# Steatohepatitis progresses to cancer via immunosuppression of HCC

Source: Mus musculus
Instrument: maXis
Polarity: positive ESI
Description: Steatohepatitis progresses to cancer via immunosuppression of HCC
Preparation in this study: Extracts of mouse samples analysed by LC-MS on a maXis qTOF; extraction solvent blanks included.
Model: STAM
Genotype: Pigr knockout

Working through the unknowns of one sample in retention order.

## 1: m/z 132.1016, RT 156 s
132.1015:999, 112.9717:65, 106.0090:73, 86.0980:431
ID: Ion formula C6H14NO2+; adduct and structure open. This scan alone may not settle the call.

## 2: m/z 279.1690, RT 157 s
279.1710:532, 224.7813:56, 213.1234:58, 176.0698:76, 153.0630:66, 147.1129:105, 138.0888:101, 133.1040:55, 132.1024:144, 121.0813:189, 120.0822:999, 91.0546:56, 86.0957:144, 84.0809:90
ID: Ion C15H23N2O3+, likely [M+H]+ of C15H22N2O3; structure open.

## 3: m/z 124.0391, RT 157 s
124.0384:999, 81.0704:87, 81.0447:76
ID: Best ion formula, uncertain: C6H6NO2+. This scan alone may not settle the call.

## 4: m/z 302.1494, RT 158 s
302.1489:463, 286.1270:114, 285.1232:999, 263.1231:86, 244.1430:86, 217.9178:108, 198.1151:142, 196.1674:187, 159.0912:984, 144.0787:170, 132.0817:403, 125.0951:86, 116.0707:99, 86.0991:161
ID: Likely trp-pro, NC(Cc1c[nH]c2ccccc12)C(=O)N1CCCC1C(=O)O or a close isomer (C16H19N3O3, [M+H]+). Likely class: Carboxylic acids and derivatives. Confidence 0.79.
Chance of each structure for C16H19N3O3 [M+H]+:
  0.79 trp-pro, NC(Cc1c[nH]c2ccccc12)C(=O)N1CCCC1C(=O)O
  0.11 NC(Cc1cc2ccccc2[nH]1)C(=O)N1CCCC1C(=O)O
  0.10 other
Fragment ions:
  302.1489: C16H20N3O3+ precursor
  285.1232: C16H17N2O3+ (NH3 lost)
  198.1151: C13H14N2+•
  159.0912: C10H11N2+
  132.0817: C9H10N+
  116.0707: C5H10NO2+

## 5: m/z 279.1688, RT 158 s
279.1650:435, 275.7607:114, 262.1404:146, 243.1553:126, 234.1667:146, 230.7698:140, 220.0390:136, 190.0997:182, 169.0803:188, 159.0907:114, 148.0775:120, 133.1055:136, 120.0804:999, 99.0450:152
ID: Best ion formula, uncertain: C15H23N2O3+.

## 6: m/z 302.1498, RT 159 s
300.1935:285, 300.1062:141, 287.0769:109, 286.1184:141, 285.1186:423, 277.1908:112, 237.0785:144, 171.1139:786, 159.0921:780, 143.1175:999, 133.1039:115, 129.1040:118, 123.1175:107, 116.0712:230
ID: Likely trp-pro, NC(Cc1c[nH]c2ccccc12)C(=O)N1CCCC1C(=O)O or a close isomer (C16H19N3O3, [M+H]+). This scan alone may not settle the call. Confidence 0.74.
Chance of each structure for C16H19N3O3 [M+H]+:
  0.74 trp-pro, NC(Cc1c[nH]c2ccccc12)C(=O)N1CCCC1C(=O)O
  0.10 NC(Cc1cc2ccccc2[nH]1)C(=O)N1CCCC1C(=O)O
  0.16 other
Fragment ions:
  286.1184: C15H16N3O3+ (CH4 lost)
  237.0785: C15H11NO2+•
  171.1139: C8H15N2O2+
  159.0921: C10H11N2+
  143.1175: C7H15N2O+
  123.1175: C9H15+
  116.0712: C5H10NO2+

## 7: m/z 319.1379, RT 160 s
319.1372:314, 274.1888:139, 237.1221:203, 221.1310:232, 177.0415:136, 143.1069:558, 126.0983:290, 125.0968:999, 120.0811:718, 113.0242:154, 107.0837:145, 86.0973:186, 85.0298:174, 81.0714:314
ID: Losses from the precursor: C6H8O6 to 143.1069. By mass alone: 125.0968 C8H13O+, 120.0811 C8H10N+, 113.0242 C5H5O3+, 86.0973 C5H12N+. Often a marker: 120.0811 (phenylalanine immonium), 86.0973 (leucine or isoleucine immonium); isomers are possible. No formula scored well. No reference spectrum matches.

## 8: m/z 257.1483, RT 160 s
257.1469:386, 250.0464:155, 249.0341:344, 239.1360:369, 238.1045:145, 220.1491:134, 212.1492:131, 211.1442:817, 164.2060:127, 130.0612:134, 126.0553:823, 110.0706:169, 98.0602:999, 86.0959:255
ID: Ion C12H21N2O4+, likely [M+H]+ of C12H20N2O4; structure open. Confidence 0.82.
Fragment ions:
  257.1469: C12H21N2O4+ precursor
  211.1442: C11H19N2O2+ (CH2O2 lost)
  126.0553: C6H8NO2+
  98.0602: C5H8NO+
  86.0959: C5H12N+

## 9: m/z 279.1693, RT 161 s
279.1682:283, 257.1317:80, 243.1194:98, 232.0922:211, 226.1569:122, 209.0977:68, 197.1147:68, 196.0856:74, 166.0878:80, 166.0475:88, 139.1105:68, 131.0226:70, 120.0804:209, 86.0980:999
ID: Ion formula C15H23N2O3+; adduct and structure open. This scan alone may not settle the call.

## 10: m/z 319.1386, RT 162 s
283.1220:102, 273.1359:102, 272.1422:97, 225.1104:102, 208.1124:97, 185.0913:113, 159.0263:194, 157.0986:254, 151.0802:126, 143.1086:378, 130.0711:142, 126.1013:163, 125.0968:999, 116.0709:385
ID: Best ion formula, uncertain: C14H23O8+. Much of the strong signal is not assigned to this ion.

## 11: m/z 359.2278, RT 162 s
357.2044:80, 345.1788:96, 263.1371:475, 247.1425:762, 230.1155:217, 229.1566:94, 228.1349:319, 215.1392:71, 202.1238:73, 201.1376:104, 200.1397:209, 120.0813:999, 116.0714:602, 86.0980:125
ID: Best ion formula, uncertain: C16H31N4O5+. Confidence 0.59.
Fragment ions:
  228.1349: C10H18N3O3+
  215.1392: C10H19N2O3+
  202.1238: C13H16NO+
  201.1376: C13H17N2+
  200.1397: C9H18N3O2+
  120.0813: C8H10N+
  116.0714: C5H10NO2+

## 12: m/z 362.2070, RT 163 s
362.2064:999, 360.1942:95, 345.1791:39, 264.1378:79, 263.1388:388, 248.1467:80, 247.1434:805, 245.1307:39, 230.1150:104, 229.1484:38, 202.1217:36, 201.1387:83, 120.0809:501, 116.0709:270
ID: Tentatively Val-Phe-Pro, CC(C)C(N)C(=O)NC(Cc1ccccc1)C(=O)N1CCCC1C(=O)O or a related isomer (C19H27N3O4, [M+H]+). Likely class: Carboxylic acids and derivatives. Confidence 0.52.
Fragment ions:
  362.2064: C19H28N3O4+ precursor
  345.1791: C19H25N2O4+ (NH3 lost)
  264.1378: C18H18NO+ (CH10N2O3 lost)
  263.1388: C14H19N2O3+ (C5H9NO lost)
  247.1434: C14H19N2O2+
  230.1150: C9H16N3O4+
  202.1217: C13H16NO+
  201.1387: C13H17N2+
  120.0809: C8H10N+
  116.0709: C5H10NO2+

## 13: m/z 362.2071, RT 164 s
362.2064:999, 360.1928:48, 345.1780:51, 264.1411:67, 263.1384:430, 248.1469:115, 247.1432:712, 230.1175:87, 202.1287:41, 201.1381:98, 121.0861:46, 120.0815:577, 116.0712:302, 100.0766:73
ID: Tentatively Val-Phe-Pro, CC(C)C(N)C(=O)NC(Cc1ccccc1)C(=O)N1CCCC1C(=O)O or a related isomer (C19H27N3O4, [M+H]+). Confidence 0.52.
Fragment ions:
  362.2064: C19H28N3O4+ precursor
  263.1384: C14H19N2O3+ (C5H9NO lost)
  247.1432: C14H19N2O2+
  230.1175: C14H16NO2+
  201.1381: C13H17N2+
  120.0815: C8H10N+
  116.0712: C5H10NO2+
  100.0766: C5H10NO+

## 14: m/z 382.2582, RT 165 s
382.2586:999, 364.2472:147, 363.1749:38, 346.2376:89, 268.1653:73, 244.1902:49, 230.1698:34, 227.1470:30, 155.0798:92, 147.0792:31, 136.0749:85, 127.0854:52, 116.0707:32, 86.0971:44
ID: Ion formula C21H36NO5+; adduct and structure open.

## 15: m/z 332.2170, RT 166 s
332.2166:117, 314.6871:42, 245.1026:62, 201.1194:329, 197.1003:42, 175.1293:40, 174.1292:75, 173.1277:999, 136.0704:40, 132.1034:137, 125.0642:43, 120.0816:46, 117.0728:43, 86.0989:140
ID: Best ion formula, uncertain: C15H30N3O5+. This scan alone may not settle the call. Confidence 0.82.
Chance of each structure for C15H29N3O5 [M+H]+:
  0.13 Ser-Leu-Leu, CC(C)CC(NC(=O)C(CC(C)C)NC(=O)C(N)CO)C(=O)O
  0.08 Ser-Ile-Ile, CCC(C)C(NC(=O)C(NC(=O)C(N)CO)C(C)CC)C(=O)O
  0.07 Ser-Ile-Leu, CCC(C)C(NC(=O)C(N)CO)C(=O)NC(CC(C)C)C(=O)O
  0.06 Thr-Val-Leu, CC(C)CC(NC(=O)C(NC(=O)C(N)C(C)O)C(C)C)C(=O)O
  0.05 Ser-Leu-Ile, CCC(C)C(NC(=O)C(CC(C)C)NC(=O)C(N)CO)C(=O)O
  0.61 other
Fragment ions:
  332.2166: C15H30N3O5+ precursor
  173.1277: C8H17N2O2+
  120.0816: C8H10N+

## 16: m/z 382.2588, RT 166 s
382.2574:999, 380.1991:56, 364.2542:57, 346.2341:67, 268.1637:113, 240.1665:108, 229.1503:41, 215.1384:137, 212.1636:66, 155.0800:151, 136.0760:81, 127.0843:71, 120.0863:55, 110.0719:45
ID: Ion formula C21H36NO5+; adduct and structure open. This scan alone may not settle the call.

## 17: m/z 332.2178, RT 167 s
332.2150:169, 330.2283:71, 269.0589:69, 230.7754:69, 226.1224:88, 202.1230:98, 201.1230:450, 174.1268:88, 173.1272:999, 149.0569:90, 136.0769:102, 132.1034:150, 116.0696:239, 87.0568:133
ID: Best ion formula, uncertain: C15H30N3O5+. This scan alone may not settle the call.

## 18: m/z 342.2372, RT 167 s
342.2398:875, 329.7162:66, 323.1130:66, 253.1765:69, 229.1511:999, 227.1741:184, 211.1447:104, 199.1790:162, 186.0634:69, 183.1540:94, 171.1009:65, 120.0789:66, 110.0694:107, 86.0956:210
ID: Ion formula C17H32N3O4+; adduct and structure open.

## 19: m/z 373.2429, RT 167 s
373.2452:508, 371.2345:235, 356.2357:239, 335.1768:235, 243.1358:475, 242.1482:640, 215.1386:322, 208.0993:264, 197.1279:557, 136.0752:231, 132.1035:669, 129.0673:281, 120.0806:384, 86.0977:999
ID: Ion formula C17H33N4O5+; adduct and structure open. This scan alone may not settle the call.

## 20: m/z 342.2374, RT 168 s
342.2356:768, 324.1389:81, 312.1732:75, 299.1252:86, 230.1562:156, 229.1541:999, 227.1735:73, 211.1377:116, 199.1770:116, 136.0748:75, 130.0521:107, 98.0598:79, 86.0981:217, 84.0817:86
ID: By mass alone: 84.0817 C5H10N+. No formula scored well. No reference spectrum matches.

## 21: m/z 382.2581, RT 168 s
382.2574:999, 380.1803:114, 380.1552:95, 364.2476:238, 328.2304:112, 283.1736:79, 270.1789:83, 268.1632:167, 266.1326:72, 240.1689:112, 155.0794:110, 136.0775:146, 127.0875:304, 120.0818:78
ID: Best ion formula, uncertain: C21H36NO5+.

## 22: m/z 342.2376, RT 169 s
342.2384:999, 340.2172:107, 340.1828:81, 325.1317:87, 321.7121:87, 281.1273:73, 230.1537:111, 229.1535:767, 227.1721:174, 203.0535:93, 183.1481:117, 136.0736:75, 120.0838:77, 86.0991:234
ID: Tentatively diprotin A, CCC(C)C(N)C(=O)N1CCCC1C(=O)NC(C(=O)O)C(C)CC or a related isomer (C17H31N3O4, [M+H]+).

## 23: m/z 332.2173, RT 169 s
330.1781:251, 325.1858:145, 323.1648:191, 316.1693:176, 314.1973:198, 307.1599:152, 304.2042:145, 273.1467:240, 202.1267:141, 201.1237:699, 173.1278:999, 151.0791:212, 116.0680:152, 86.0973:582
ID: By mass alone: 86.0973 C5H12N+. Often a marker: 86.0973 (leucine or isoleucine immonium); isomers are possible. No formula scored well. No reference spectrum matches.

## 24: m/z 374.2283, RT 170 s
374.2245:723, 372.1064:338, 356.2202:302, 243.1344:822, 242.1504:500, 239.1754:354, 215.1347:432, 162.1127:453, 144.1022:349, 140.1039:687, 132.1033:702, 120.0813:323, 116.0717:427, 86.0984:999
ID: Losses from the precursor: H2O to 356.2202. By mass alone: 120.0813 C8H10N+, 116.0717 C5H10NO2+. Often a marker: 120.0813 (phenylalanine immonium); isomers are possible. No formula scored well. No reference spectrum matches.

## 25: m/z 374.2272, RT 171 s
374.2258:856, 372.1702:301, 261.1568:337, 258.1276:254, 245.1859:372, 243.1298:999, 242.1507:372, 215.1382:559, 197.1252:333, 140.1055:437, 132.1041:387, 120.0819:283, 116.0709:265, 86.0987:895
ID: Losses from the precursor: C5H7NO3 to 245.1859. By mass alone: 120.0819 C8H10N+, 116.0709 C5H10NO2+. Often a marker: 120.0819 (phenylalanine immonium); isomers are possible. No formula scored well. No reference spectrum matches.

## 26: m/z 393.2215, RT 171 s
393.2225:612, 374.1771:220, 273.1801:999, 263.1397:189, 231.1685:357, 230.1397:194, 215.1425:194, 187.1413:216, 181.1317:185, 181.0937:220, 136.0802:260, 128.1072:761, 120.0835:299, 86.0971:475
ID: Losses from the precursor: C6H10O5 to 231.1685. By mass alone: 86.0971 C5H12N+. Often a marker: 86.0971 (leucine or isoleucine immonium); isomers are possible. No formula scored well. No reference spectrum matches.

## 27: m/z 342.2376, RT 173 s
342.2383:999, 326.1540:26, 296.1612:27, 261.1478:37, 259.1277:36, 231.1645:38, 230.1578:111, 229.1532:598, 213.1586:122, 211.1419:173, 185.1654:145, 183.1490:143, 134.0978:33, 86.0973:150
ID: Ion formula C17H32N3O4+; adduct and structure open. This scan alone may not settle the call.

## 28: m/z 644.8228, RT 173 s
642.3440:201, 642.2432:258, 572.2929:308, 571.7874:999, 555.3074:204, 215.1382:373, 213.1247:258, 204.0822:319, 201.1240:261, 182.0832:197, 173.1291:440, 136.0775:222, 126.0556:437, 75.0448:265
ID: By mass alone: 126.0556 C6H8NO2+, 75.0448 C3H7O2+. No formula scored well. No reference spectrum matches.

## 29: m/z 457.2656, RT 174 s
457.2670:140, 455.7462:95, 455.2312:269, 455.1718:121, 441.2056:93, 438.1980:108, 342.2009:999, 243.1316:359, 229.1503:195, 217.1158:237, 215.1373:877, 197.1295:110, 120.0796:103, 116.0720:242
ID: Best ion formula, uncertain: C21H37N4O7+. This scan alone may not settle the call.
